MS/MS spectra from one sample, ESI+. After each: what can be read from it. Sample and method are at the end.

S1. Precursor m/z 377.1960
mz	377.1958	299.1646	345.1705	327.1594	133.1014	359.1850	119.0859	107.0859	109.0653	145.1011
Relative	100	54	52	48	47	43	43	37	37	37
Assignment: Ion C21H29O6+, likely [M+H]+ of C21H28O6; structure open. Likely class: Prenol lipids. Observed at 9.0 min.
Peaks: 107.0859 = C8H11+ | 109.0653 = C7H9O+ | 119.0859 = C9H11+ | 299.1646 = C19H23O3+ (C2H6O3 lost) | 345.1705 = C20H25O5+ (CH4O lost) | 377.1958 = precursor

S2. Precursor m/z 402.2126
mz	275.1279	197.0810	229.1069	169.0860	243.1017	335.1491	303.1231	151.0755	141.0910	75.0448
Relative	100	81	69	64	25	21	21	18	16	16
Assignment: Ion C19H32NO8+, likely [M+NH4]+ of C19H28O8; structure open. Observed at 9.1 min.
Peaks: 75.0448 = C3H7O2+ | 141.0910 = C8H13O2+ | 151.0755 = C9H11O2+ | 169.0860 = C9H13O3+ | 197.0810 = C10H13O4+ | 303.1231 = C17H19O5+ (C2H13NO3 lost)

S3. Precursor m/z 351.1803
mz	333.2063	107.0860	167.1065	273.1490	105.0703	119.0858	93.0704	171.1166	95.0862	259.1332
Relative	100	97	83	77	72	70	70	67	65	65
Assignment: The ion is C19H27O6+. Observed at 9.2 min.
Peaks: 93.0704 = C7H9+ | 95.0862 = C7H11+ | 105.0703 = C8H9+ | 107.0860 = C8H11+ | 119.0858 = C9H11+ | 167.1065 = C10H15O2+ | 171.1166 = C13H15+ | 259.1332 = C16H19O3+ (C3H8O3 lost) | 273.1490 = C17H21O3+ (C2H6O3 lost)

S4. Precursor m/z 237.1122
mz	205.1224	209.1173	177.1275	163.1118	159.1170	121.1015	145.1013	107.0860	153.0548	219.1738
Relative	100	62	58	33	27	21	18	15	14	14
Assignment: The ion is C13H17O4+. Observed at 9.2 min.
Peaks: 107.0860 = C8H11+ | 121.1015 = C9H13+ | 153.0548 = C8H9O3+ (C5H8O lost) | 159.1170 = C12H15+ (CH2O4 lost) | 163.1118 = C11H15O+ (C2H2O3 lost) | 209.1173 = C12H17O3+ (CO lost)

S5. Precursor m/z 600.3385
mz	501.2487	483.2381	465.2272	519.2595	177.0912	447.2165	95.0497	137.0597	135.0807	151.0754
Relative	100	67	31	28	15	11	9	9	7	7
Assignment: Best ion formula, uncertain: C30H50NO11+. Observed at 9.3 min.

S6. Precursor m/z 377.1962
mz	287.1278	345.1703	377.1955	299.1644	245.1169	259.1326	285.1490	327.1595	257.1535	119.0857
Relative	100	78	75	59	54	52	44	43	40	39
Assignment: The ion is C21H29O6+. Observed at 9.3 min.
Peaks: 119.0857 = C9H11+ | 285.1490 = C18H21O3+ (C3H8O3 lost) | 327.1595 = C20H23O4+ (CH6O2 lost) | 345.1703 = C20H25O5+ (CH4O lost) | 377.1955 = precursor

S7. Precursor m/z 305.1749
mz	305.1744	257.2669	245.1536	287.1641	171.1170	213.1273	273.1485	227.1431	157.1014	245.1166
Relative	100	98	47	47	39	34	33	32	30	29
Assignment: The ion is C18H25O4+. Observed at 9.4 min.
Peaks: 157.1014 = C12H13+ | 171.1170 = C13H15+ | 213.1273 = C15H17O+ (C3H8O3 lost) | 227.1431 = C16H19O+ (C2H6O3 lost) | 305.1744 = precursor

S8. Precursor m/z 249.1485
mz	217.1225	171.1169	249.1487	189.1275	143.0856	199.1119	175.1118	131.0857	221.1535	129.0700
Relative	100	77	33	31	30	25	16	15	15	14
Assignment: Ion C15H21O3+, likely [M+H]+ of C15H20O3; structure open. Observed at 9.5 min.
Peaks: 129.0700 = C10H9+ | 131.0857 = C10H11+ | 143.0856 = C11H11+ | 171.1169 = C13H15+ (C2H6O3 lost) | 175.1118 = C12H15O+ (C3H6O2 lost) | 189.1275 = C13H17O+ (C2H4O2 lost) | 199.1119 = C14H15O+ (CH6O2 lost) | 217.1225 = C14H17O2+ (CH4O lost) | 249.1487 = precursor

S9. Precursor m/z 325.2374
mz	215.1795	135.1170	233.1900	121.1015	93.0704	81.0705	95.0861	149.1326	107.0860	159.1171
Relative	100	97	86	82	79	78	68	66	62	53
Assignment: Probably MG 16:3, C19H32O4, as [M+H]+. Observed at 9.5 min.
Peaks: 81.0705 = C6H9+ | 93.0704 = C7H9+ | 95.0861 = C7H11+ | 107.0860 = C8H11+ | 121.1015 = C9H13+ | 135.1170 = C10H15+ | 149.1326 = C11H17+ | 159.1171 = C12H15+ | 215.1795 = C16H23+ | 233.1900 = C16H25O+ (C3H8O3 lost)

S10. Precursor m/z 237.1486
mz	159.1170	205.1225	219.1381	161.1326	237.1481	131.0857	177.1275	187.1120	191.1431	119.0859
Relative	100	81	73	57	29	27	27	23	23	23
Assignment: Ion C14H21O3+, likely [M+H]+ of C14H20O3; structure open. Observed at 9.6 min.
Peaks: 119.0859 = C9H11+ | 131.0857 = C10H11+ | 159.1170 = C12H15+ (C2H6O3 lost) | 161.1326 = C12H17+ (C2H4O3 lost) | 177.1275 = C12H17O+ (C2H4O2 lost) | 187.1120 = C13H15O+ (CH6O2 lost) | 191.1431 = C13H19O+ (CH2O2 lost) | 205.1225 = C13H17O2+ (CH4O lost) | 219.1381 = C14H19O2+ (H2O lost) | 237.1481 = precursor

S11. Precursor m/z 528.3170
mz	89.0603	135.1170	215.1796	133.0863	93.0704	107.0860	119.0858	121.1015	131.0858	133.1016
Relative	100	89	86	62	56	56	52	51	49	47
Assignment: Ion C27H46NO9+, likely [M+NH4]+ of C27H42O9; structure open. Observed at 9.7 min.
Peaks: 89.0603 = C4H9O2+ | 93.0704 = C7H9+ | 107.0860 = C8H11+ | 119.0858 = C9H11+ | 121.1015 = C9H13+ | 131.0858 = C10H11+ | 135.1170 = C10H15+ | 215.1796 = C16H23+

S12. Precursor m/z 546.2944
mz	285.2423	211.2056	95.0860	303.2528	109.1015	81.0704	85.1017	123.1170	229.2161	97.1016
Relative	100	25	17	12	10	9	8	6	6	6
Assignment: The ion is C23H48NO11S+. Observed at 9.7 min.

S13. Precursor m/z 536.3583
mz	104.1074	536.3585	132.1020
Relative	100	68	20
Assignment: The ion is C30H50NO7+. A better scan would help confirm this. Observed at 9.9 min.
Peaks: 104.1074 = C5H14NO+ | 132.1020 = C6H14NO2+ | 536.3585 = precursor

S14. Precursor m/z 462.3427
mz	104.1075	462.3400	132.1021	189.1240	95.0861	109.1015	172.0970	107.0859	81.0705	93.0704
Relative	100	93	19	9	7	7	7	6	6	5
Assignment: Ranked ion formulas (unconfirmed): C24H48NO7+ (score 0.58, explains 75%). Assuming C24H48NO7+: fragment formulas: 172.0970 C8H14NO3+, 109.1015 C8H13+, 107.0859 C8H11+, 95.0861 C7H11+, 93.0704 C7H9+, 81.0705 C6H9+. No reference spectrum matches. Observed at 9.9 min.

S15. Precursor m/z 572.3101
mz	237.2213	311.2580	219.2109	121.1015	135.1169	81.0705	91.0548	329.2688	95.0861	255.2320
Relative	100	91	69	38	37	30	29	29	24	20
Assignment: Probably SQMG 16:1, C25H46O11S, as [M+NH4]+. Observed at 9.9 min.
Peaks: 81.0705 = C6H9+ | 91.0548 = C7H7+ | 95.0861 = C7H11+ | 121.1015 = C9H13+ | 135.1169 = C10H15+ | 219.2109 = C16H27+ | 237.2213 = C16H29O+ | 255.2320 = C16H31O2+

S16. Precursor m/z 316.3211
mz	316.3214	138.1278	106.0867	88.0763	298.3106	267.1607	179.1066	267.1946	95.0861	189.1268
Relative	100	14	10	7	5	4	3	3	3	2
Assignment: Best ion formula, uncertain: C19H42NO2+. Observed at 10.0 min.
Peaks: 88.0763 = C4H10NO+ | 95.0861 = C7H11+ | 106.0867 = C4H12NO2+ | 138.1278 = C9H16N+ | 316.3214 = precursor
Chance of each structure for C19H38O2 [M+NH4]+: FA 19:0, CCCCCCCCCCCCCCCCCCC(=O)O, p=0.24 | Methyl stearate, CCCCCCCCCCCCCCCCCC(=O)OC, p=0.14 | not listed, p=0.62

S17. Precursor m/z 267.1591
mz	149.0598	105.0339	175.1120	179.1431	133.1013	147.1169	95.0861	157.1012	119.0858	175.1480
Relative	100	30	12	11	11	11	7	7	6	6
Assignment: Ion C15H23O4+, likely [M+H]+ of C15H22O4; structure open. Likely class: Benzene and substituted derivatives. Observed at 10.0 min.
Peaks: 95.0861 = C7H11+ | 105.0339 = C7H5O+ | 119.0858 = C9H11+ | 147.1169 = C11H15+ | 149.0598 = C9H9O2+ | 157.1012 = C12H13+ | 175.1120 = C12H15O+ (C3H8O3 lost) | 175.1480 = C13H19+ (C2H4O4 lost) | 179.1431 = C12H19O+ (C3H4O3 lost)
Chance of each structure for C15H22O4 [M+H]+: 2-(2-butoxyethoxy)ethyl benzoate, CCCCOCCOCCOC(=O)c1ccccc1, p=0.26 | not listed, p=0.74

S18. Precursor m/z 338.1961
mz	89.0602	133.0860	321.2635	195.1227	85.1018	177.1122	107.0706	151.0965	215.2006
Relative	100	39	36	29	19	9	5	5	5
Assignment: Best ion formula, uncertain: C18H28NO5+. Observed at 10.0 min.
Peaks: 85.1018 = C6H13+ | 107.0706 = C4H11O3+ | 151.0965 = C6H15O4+ | 195.1227 = C8H19O5+

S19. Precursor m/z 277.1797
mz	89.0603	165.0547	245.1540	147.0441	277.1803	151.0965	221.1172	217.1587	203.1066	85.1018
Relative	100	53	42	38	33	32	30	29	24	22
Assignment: Ion C17H25O3+, likely [M+H]+ of C17H24O3; structure open. Observed at 10.0 min.
Peaks: 85.1018 = C6H13+ | 147.0441 = C9H7O2+ | 165.0547 = C9H9O3+ | 203.1066 = C13H15O2+ (C4H10O lost) | 217.1587 = C15H21O+ (C2H4O2 lost) | 221.1172 = C13H17O3+ (C4H8 lost) | 245.1540 = C16H21O2+ (CH4O lost) | 277.1803 = precursor

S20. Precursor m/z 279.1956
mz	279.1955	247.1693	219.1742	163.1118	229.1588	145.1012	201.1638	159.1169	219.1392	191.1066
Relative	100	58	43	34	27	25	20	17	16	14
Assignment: The ion is C17H27O3+. Observed at 10.1 min.
Peaks: 159.1169 = C12H15+ | 163.1118 = C11H15O+ | 191.1066 = C12H15O2+ (C5H12O lost) | 201.1638 = C15H21+ (C2H6O3 lost) | 219.1392 = C14H19O2+ (C3H8O lost) | 229.1588 = C16H21O+ (CH6O2 lost) | 279.1955 = precursor

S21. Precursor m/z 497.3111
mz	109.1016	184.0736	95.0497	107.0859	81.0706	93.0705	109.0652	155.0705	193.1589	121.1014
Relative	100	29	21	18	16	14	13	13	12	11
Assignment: Ion C27H45O8+, likely [M+H]+ of C27H44O8; structure open. Observed at 10.2 min.
Peaks: 81.0706 = C6H9+ | 93.0705 = C7H9+ | 95.0497 = C6H7O+ | 107.0859 = C8H11+ | 109.0652 = C7H9O+ | 109.1016 = C8H13+ | 121.1014 = C9H13+ | 155.0705 = C8H11O3+ | 184.0736 = C9H12O4+• | 193.1589 = C13H21O+

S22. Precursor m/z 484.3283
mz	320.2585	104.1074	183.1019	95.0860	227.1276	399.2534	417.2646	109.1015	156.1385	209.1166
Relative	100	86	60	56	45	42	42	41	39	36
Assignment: By mass alone: 156.1385 C9H18NO+, 109.1015 C8H13+, 104.1074 C5H14NO+, 95.0860 C7H11+. Possible markers: 104.1074 (choline). No formula scored well. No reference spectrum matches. Observed at 10.4 min.

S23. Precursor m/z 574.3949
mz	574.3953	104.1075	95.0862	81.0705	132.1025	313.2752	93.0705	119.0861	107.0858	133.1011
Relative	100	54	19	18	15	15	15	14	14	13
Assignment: Ranked ion formulas (unconfirmed): C30H56NO9+ (score 0.82, explains 95%). Assuming C30H56NO9+: main product ions: 313.2752 C19H37O3+, 119.0861 C9H11+, 107.0858 C8H11+, 95.0862 C7H11+, 93.0705 C7H9+, 81.0705 C6H9+. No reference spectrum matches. Observed at 10.5 min.

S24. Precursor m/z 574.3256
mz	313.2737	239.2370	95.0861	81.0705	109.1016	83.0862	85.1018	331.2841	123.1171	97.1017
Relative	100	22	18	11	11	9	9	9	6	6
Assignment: The ion is C25H52NO11S+. Observed at 10.6 min.

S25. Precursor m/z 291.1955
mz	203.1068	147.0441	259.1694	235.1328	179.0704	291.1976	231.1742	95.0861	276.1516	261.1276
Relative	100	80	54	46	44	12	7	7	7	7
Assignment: Tentatively COC(=O)C=Cc1cc(C(C)(C)C)c(O)c(C(C)(C)C)c1 or a related isomer (C18H26O3, [M+H]+). Observed at 10.7 min.
Peaks: 95.0861 = C7H11+ | 147.0441 = C9H7O2+ | 179.0704 = C10H11O3+ | 203.1068 = C13H15O2+ (C5H12O lost) | 259.1694 = C17H23O2+ (CH4O lost) | 291.1976 = precursor
Chance of each structure for C18H26O3 [M+H]+: COC(=O)C=Cc1cc(C(C)(C)C)c(O)c(C(C)(C)C)c1, p=0.27 | COC(=O)C=Cc1cc(C(C)(C)C)cc(C(C)(C)C)c1O, p=0.03 | not listed, p=0.70

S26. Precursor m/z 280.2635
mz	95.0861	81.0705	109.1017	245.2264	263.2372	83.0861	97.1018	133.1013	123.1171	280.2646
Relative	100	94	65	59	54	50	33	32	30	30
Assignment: Probably FA 18:2 amide, C18H33NO, as [M+H]+. Observed at 10.9 min.
Peaks: 81.0705 = C6H9+ | 83.0861 = C6H11+ | 95.0861 = C7H11+ | 97.1018 = C7H13+ | 109.1017 = C8H13+ | 123.1171 = C9H15+ | 263.2372 = C18H31O+ (NH3 lost) | 280.2646 = precursor

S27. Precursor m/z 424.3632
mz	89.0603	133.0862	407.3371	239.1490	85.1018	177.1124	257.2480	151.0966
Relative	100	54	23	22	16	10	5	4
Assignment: Tentatively Laureth-5, CCCCCCCCCCCCOCCOCCOCCOCCOCCO or a related isomer (C22H46O6, [M+NH4]+). Likely class: Organooxygen compounds. Observed at 10.9 min.
Peaks: 85.1018 = C6H13+ | 151.0966 = C6H15O4+ | 239.1490 = C10H23O6+
Chance of each structure for C22H46O6 [M+NH4]+: Laureth-5, CCCCCCCCCCCCOCCOCCOCCOCCOCCO, p=0.67 | not listed, p=0.33

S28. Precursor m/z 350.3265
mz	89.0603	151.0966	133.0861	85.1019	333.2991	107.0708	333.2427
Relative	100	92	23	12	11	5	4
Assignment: Tentatively 2-[2-(2-tridecoxyethoxy)ethoxy]ethanol, CCCCCCCCCCCCCOCCOCCOCCO or a related isomer (C19H40O4, [M+NH4]+). Observed at 11.0 min.
Peaks: 85.1019 = C6H13+ | 107.0708 = C4H11O3+ | 151.0966 = C6H15O4+
Chance of each structure for C19H40O4 [M+NH4]+: 2-[2-(2-tridecoxyethoxy)ethoxy]ethanol, CCCCCCCCCCCCCOCCOCCOCCO, p=0.55 | 2-[2-[2-(11-methyldodecoxy)ethoxy]ethoxy]ethanol, CC(C)CCCCCCCCCCOCCOCCOCCO, p=0.07 | not listed, p=0.38

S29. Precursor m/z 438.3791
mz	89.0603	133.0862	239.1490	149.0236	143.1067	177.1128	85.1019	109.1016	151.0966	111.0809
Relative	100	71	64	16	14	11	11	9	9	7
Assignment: Ion C23H52NO6+, likely [M+NH4]+ of C23H48O6; structure open. Likely class: Organooxygen compounds. Observed at 11.1 min.
Peaks: 85.1019 = C6H13+ | 109.1016 = C8H13+ | 111.0809 = C7H11O+ | 143.1067 = C8H15O2+ | 151.0966 = C6H15O4+ | 239.1490 = C10H23O6+
Chance of each structure for C23H48O6 [M+NH4]+: 2-[2-[2-[2-(2-tridecoxyethoxy)ethoxy]ethoxy]ethoxy]ethanol, CCCCCCCCCCCCCOCCOCCOCCOCCOCCO, p=0.13 | CCCCCCCCCCCC(C)OCCOCCOCCOCCOCCO (in silico), p=0.08 | CCCCCCCC(CCCCC)OCCOCCOCCOCCOCCO, p=0.03 | not listed, p=0.76

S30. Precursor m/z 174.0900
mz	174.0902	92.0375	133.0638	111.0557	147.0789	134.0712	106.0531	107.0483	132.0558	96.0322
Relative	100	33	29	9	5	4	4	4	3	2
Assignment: Losses from the precursor: HCN to 147.0789. By mass alone: 132.0558 C7H6N3+. No formula scored well. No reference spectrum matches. Observed at 11.1 min.

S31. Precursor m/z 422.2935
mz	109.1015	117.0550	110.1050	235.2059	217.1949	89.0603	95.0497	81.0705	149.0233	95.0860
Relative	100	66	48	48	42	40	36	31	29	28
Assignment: Ion C21H44NO5S+, likely [M+NH4]+ of C21H40O5S; structure open. A better scan would help confirm this. Observed at 11.1 min.
Peaks: 81.0705 = C6H9+ | 95.0497 = C6H7O+ | 95.0860 = C7H11+ | 109.1015 = C8H13+ | 117.0550 = C5H9O3+

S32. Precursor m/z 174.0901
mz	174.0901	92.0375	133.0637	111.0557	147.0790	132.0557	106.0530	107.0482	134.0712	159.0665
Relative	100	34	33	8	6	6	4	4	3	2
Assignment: Losses from the precursor: HCN to 147.0790. By mass alone: 132.0557 C7H6N3+. No formula scored well. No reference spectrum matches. Observed at 11.3 min.

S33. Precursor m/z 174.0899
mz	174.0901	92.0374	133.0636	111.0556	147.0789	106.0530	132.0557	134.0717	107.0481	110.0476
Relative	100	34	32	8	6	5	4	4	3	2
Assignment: Losses from the precursor: HCN to 147.0789. By mass alone: 134.0717 C7H8N3+. No formula scored well. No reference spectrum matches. Observed at 11.3 min.

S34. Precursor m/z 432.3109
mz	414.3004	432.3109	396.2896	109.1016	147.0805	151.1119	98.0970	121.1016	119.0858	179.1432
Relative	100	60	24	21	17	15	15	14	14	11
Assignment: The ion is C26H42NO4+. Observed at 11.4 min.
Peaks: 98.0970 = C6H12N+ | 109.1016 = C8H13+ | 119.0858 = C9H11+ | 121.1016 = C9H13+ | 147.0805 = C10H11O+ | 151.1119 = C10H15O+ | 179.1432 = C12H19O+ | 432.3109 = precursor

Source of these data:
Source given for the study: environmental samples
Instrument: Q Exactive
Material: seawater dissolved organic matter
Extract: solid-phase extraction, PPL cartridge
Setting: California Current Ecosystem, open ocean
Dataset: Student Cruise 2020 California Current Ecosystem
